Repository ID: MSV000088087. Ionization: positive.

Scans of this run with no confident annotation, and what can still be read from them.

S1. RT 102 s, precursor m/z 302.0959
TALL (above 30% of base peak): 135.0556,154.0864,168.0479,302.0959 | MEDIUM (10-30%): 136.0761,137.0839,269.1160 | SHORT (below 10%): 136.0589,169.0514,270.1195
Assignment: Peaks explained: 168.0479 C8H10NOS+, 135.0556 C7H7N2O+. Tentatively Cc1c[nH]c(CSc2nc3ccc(O)cc3[nH]2)c(C)c1=O (C15H15N3O2S, [M+H]+). Class: Benzimidazoles. Confidence 0.58.
Chance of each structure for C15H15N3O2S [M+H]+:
- 58% Cc1c[nH]c(CSc2nc3ccc(O)cc3[nH]2)c(C)c1=O
- 4% COc1ccnc(CSc2nc3c(O)cccc3[nH]2)c1C (in silico)
- 38% other

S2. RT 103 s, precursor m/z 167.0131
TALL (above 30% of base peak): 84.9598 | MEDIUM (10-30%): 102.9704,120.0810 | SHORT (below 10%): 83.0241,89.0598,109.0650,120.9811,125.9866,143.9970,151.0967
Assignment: Reads as inorganic or metal-containing ion. Confidence 0.80.

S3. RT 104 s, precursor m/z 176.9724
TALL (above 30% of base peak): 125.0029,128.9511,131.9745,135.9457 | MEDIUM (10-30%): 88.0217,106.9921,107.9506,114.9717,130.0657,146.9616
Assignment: Reads as inorganic or metal-containing ion. Confidence 0.80.

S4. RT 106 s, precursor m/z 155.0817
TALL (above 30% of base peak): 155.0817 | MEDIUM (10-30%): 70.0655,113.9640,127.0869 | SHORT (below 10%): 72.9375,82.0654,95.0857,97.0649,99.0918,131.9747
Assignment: Mass differences fit CO to 127.0869. Fragments: 127.0869 C6H11N2O+, 97.0649 C6H9O+, 82.0654 C5H8N+, 70.0655 C4H8N+. Likely formula C7H10N2O2 ([M+H]+, ion C7H11N2O2+).

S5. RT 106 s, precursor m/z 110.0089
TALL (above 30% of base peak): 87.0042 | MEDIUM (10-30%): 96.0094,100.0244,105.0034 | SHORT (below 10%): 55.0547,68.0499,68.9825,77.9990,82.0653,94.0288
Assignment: Likely magnesium adduct ion: MgC3H4NO2+. Confidence 0.94.

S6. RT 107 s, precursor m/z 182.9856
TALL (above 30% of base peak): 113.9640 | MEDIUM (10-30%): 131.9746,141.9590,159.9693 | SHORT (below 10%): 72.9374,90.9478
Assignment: Reads as inorganic or metal-containing ion. Confidence 0.80.

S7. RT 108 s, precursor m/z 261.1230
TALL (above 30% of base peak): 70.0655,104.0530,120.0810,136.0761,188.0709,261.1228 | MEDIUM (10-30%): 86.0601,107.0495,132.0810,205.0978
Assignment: Mass differences fit C5H7NO3 to 132.0810. Likely cyclo(tyrosyl-prolyl), O=C1NC(Cc2ccc(O)cc2)C(=O)N2CCCC12 or a close isomer (C14H16N2O3, [M+H]+). This scan alone may not settle the call. Confidence 0.80.
Chance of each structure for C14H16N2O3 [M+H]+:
- 80% cyclo(tyrosyl-prolyl), O=C1NC(Cc2ccc(O)cc2)C(=O)N2CCCC12
- 20% other

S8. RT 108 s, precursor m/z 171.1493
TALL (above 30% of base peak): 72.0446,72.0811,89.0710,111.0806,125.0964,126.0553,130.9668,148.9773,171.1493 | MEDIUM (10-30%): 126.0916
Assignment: Mass differences fit C2H7N to 126.0916. Assigned ions: 126.0916 C7H12NO+, 125.0964 C8H13O+, 111.0806 C7H11O+, 89.0710 C3H9N2O+, 72.0811 C4H10N+, 72.0446 C3H6NO+. Best ion formula, uncertain: C9H19N2O+.

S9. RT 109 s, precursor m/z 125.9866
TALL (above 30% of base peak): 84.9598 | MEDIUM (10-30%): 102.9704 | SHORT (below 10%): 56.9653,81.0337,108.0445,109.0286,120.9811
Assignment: Likely calcium adduct ion: CaC3H4NO2+. Confidence 0.65.

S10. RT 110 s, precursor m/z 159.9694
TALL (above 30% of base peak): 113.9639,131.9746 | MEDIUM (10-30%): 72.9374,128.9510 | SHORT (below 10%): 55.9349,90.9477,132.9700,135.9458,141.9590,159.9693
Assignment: Reads as inorganic or metal-containing ion. Confidence 0.80.

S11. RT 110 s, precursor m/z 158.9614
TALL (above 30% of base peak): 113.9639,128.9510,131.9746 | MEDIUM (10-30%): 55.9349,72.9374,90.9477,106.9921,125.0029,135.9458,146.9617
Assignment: Reads as inorganic or metal-containing ion. Confidence 0.80.

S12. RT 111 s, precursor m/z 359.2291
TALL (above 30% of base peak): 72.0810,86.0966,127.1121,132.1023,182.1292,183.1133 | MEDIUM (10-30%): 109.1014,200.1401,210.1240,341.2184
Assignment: Mass differences fit H2O to 341.2184. Assigned ions: 183.1133 C9H15N2O2+, 182.1292 C9H16N3O+, 132.1023 C6H14NO2+, 127.1121 C8H15O+, 86.0966 C5H12N+, 72.0810 C4H10N+. Tentatively Gln-Val-Leu, CC(C)CC(NC(=O)C(NC(=O)C(N)CCC(N)=O)C(C)C)C(=O)O or a related isomer (C16H30N4O5, [M+H]+). Confidence 0.51.
Chance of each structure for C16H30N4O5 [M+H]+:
- 33% Gln-Val-Leu, CC(C)CC(NC(=O)C(NC(=O)C(N)CCC(N)=O)C(C)C)C(=O)O
- 12% Gln-Val-Ile, CCC(C)C(NC(=O)C(NC(=O)C(N)CCC(N)=O)C(C)C)C(=O)O
- 55% other

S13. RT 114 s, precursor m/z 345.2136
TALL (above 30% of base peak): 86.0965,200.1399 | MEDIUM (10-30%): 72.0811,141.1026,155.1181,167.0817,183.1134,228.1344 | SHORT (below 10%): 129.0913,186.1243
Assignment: Main product ions: 200.1399 C9H18N3O2+, 86.0965 C5H12N+. Tentatively Asn-Ile-Val, CCC(C)C(NC(=O)C(N)CC(N)=O)C(=O)NC(C(=O)O)C(C)C or a related isomer (C15H28N4O5, [M+H]+). Confidence 0.52.
Chance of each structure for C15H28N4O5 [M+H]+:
- 29% Asn-Ile-Val, CCC(C)C(NC(=O)C(N)CC(N)=O)C(=O)NC(C(=O)O)C(C)C
- 7% Asn-Leu-Val, CC(C)CC(NC(=O)C(N)CC(N)=O)C(=O)NC(C(=O)O)C(C)C
- 64% other

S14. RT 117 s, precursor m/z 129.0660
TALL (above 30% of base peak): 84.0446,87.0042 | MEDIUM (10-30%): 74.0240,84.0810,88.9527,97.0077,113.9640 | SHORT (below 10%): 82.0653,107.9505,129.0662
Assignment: Mass differences fit CH3NO to 84.0446. Fragment formulas: 84.0446 C4H6NO+, 74.0240 C2H4NO2+. Composition C5H9N2O2+; not identified further. Confidence 0.97.
Chance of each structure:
- 30% Glutamine, NC(=O)CCC(N)C(=O)O as [M+H-H2O]+
- 3% Pyroglutamic acid amide, NC(=O)C1CCC(=O)N1 as [M+H]+
- 67% other

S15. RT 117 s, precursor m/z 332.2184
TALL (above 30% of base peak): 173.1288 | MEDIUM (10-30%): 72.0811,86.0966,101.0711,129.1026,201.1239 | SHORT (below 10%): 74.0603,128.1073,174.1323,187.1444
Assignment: Likely formula C15H29N3O5 ([M+H]+, ion C15H30N3O5+). Confidence 0.96.
Chance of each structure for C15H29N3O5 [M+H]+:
- 20% Thr-Val-Leu, CC(C)CC(NC(=O)C(NC(=O)C(N)C(C)O)C(C)C)C(=O)O
- 14% Thr-Val-Ile, CCC(C)C(NC(=O)C(NC(=O)C(N)C(C)O)C(C)C)C(=O)O
- 66% other

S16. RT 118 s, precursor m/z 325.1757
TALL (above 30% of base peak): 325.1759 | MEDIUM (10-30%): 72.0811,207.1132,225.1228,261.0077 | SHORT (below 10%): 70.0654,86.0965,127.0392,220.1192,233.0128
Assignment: Best ion formula, uncertain: C16H25N2O5+. This scan alone may not settle the call. Confidence 0.81.

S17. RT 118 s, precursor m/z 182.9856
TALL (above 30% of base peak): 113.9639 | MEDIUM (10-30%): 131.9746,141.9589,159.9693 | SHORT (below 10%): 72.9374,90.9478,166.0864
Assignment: Reads as inorganic or metal-containing ion. Confidence 0.80.

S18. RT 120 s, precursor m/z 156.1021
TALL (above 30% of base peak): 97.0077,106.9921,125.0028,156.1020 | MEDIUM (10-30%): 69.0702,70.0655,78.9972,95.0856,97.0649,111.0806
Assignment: Mass differences fit CH3NO to 111.0806. Main product ions: 97.0649 C6H9O+, 95.0856 C7H11+, 69.0702 C5H9+. Likely formula C8H13NO2 ([M+H]+, ion C8H14NO2+). Some main peaks are unassigned, so the spectrum may be mixed.

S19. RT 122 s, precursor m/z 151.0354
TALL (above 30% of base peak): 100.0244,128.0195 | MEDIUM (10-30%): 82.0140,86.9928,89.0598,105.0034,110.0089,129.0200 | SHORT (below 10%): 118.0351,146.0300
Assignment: Likely magnesium adduct ion: MgC5H7N2O2+. Confidence 0.79.

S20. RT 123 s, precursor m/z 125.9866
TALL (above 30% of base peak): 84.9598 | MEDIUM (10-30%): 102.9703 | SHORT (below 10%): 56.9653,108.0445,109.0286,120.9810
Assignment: Likely calcium adduct ion: CaC3H4NO2+. Confidence 0.65.

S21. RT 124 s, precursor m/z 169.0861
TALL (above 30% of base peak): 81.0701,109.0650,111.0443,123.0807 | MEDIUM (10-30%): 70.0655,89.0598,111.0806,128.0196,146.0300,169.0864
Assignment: Mass differences fit CH2O2 to 123.0807, C2H4O2 to 109.0650. By mass alone: 123.0807 C8H11O+, 111.0443 C6H7O2+, 109.0650 C7H9O+, 89.0598 C4H9O2+, 81.0701 C6H9+. Commonly read as 89.0598 (polyethylene glycol unit), though other structures fit.

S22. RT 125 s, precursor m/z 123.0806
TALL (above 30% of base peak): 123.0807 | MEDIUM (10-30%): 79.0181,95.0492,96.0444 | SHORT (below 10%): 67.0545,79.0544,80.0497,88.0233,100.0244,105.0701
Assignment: Mass differences fit H2O to 105.0701, C2H4 to 95.0492. Peaks explained: 105.0701 C8H9+, 95.0492 C6H7O+, 79.0544 C6H7+, 79.0181 C5H3O+. Likely formula C8H10O ([M+H]+, ion C8H11O+). Confidence 0.83.
Chance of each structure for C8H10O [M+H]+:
- 12% 1-Phenylethanol, CC(O)c1ccccc1
- 5% 2-Phenylethanol, OCCc1ccccc1
- 5% 2-Methylbenzyl alcohol, Cc1ccccc1CO
- 78% other

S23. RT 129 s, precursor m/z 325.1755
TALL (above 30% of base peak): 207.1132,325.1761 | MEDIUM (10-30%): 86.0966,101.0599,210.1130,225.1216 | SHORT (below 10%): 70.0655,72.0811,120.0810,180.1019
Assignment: Best ion formula, uncertain: C16H25N2O5+. This scan alone may not settle the call. Confidence 0.64.

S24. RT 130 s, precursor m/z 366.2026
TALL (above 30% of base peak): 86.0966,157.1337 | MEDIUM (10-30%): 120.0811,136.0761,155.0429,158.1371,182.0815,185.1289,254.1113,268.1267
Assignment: Fragments: 185.1289 C9H17N2O2+, 157.1337 C8H17N2O+, 120.0811 C8H10N+, 86.0966 C5H12N+. Tentatively Ala-Ile-Tyr, CCC(C)C(NC(=O)C(C)N)C(=O)NC(Cc1ccc(O)cc1)C(=O)O or a related isomer (C18H27N3O5, [M+H]+). Class: Polypeptides. Confidence 0.52.
Chance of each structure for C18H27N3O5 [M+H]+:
- 17% Ile-Ala-Tyr, CCC(C)C(N)C(=O)NC(C)C(=O)NC(Cc1ccc(O)cc1)C(=O)O
- 10% Ala-Ile-Tyr, CCC(C)C(NC(=O)C(C)N)C(=O)NC(Cc1ccc(O)cc1)C(=O)O
- 6% Leu-Ala-Tyr, CC(C)CC(N)C(=O)NC(C)C(=O)NC(Cc1ccc(O)cc1)C(=O)O
- 67% other

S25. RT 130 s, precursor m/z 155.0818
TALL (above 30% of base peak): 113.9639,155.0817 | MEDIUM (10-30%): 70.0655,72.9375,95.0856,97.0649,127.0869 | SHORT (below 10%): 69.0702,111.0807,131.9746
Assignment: Mass differences fit CO to 127.0869. Assigned ions: 127.0869 C6H11N2O+, 97.0649 C6H9O+, 70.0655 C4H8N+, 69.0702 C5H9+. Likely formula C7H10N2O2 ([M+H]+, ion C7H11N2O2+).

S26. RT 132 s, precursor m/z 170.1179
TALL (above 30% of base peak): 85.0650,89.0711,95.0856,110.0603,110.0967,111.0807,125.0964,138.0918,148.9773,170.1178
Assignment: Mass differences fit CH4O to 138.0918, CH3NO to 125.0964, C2H4O2 to 110.0967, C2H5NO2 to 95.0856. Fragment formulas: 138.0918 C8H12NO+, 111.0807 C7H11O+, 110.0603 C6H8NO+, 85.0650 C5H9O+. Likely formula C9H15NO2 ([M+H]+, ion C9H16NO2+). Confidence 0.80.

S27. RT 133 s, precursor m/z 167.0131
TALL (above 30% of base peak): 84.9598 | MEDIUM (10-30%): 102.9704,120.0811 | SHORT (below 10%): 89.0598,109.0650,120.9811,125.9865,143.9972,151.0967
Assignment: Likely calcium adduct ion: CaC5H7N2O2+. Confidence 0.54.

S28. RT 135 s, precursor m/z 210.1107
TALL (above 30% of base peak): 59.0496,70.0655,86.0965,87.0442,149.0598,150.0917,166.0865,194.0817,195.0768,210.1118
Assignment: By mass alone: 87.0442 C4H7O2+, 86.0965 C5H12N+, 70.0655 C4H8N+, 59.0496 C3H7O+. Commonly read as 86.0965 (leucine or isoleucine immonium), 70.0655 (proline immonium), though other structures fit.

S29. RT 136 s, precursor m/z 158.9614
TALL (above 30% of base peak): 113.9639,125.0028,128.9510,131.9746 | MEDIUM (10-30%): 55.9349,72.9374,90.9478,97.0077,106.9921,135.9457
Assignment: Reads as inorganic or metal-containing ion. Confidence 0.80.

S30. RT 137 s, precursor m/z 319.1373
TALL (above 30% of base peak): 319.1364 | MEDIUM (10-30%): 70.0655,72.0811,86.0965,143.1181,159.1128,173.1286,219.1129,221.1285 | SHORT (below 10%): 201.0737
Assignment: By mass alone: 173.1286 C8H17N2O2+, 159.1128 C7H15N2O2+, 86.0965 C5H12N+, 72.0811 C4H10N+, 70.0655 C4H8N+. Commonly read as 86.0965 (leucine or isoleucine immonium), 70.0655 (proline immonium), though other structures fit.

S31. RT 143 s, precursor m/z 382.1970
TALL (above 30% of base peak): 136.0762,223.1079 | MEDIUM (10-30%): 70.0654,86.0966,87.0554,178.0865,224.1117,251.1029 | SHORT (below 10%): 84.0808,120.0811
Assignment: Peaks explained: 251.1029 C12H15N2O4+, 223.1079 C11H15N2O3+, 178.0865 C10H12NO2+, 136.0762 C8H10NO+, 87.0554 C3H7N2O+, 86.0966 C5H12N+. Tentatively Ser-Tyr-Ile, CCC(C)C(NC(=O)C(Cc1ccc(O)cc1)NC(=O)C(N)CO)C(=O)O or a related isomer (C18H27N3O6, [M+H]+). Class: Polypeptides. Confidence 0.52.
Chance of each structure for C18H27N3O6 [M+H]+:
- 18% Ser-Tyr-Ile, CCC(C)C(NC(=O)C(Cc1ccc(O)cc1)NC(=O)C(N)CO)C(=O)O
- 13% Ser-Tyr-Leu, CC(C)CC(NC(=O)C(Cc1ccc(O)cc1)NC(=O)C(N)CO)C(=O)O
- 69% other

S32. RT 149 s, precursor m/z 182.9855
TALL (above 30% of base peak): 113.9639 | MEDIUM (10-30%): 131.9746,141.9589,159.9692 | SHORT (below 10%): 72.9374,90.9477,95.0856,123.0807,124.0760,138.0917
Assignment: Reads as inorganic or metal-containing ion. Confidence 0.80.

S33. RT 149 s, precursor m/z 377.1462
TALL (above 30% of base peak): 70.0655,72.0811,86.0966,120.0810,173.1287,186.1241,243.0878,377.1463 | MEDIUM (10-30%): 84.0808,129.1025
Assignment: Fragment formulas: 243.0878 C12H11N4O2+, 186.1241 C8H16N3O2+, 120.0810 C8H10N+, 86.0966 C5H12N+, 72.0811 C4H10N+, 70.0655 C4H8N+. Tentatively Riboflavin, Cc1cc2nc3c(=O)[nH]c(=O)nc-3n(CC(O)C(O)C(O)CO)c2cc1C (C17H20N4O6, [M+H]+). Class: Pteridines and derivatives. Confidence 0.68.
Chance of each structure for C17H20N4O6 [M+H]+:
- 68% Riboflavin, Cc1cc2nc3c(=O)[nH]c(=O)nc-3n(CC(O)C(O)C(O)CO)c2cc1C
- 6% Cc1cccc2c1nc1c(=O)n(C)c(=O)nc-1n2CC(O)C(O)C(O)CO
- 6% Cc1cc2nc3[nH]c(=O)n(CC(O)C(O)C(O)CO)c(=O)c3nc2cc1C
- 6% Cc1cc2nc(-c3nnco3)c(=O)n(CC(O)C(O)C(O)CO)c2cc1C
- 14% other

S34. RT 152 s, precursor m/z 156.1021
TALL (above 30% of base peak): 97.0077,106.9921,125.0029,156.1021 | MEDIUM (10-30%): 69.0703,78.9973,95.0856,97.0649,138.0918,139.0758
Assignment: Mass differences fit NH3 to 139.0758, H2O to 138.0918. Likely formula C8H13NO2 ([M+H]+, ion C8H14NO2+).
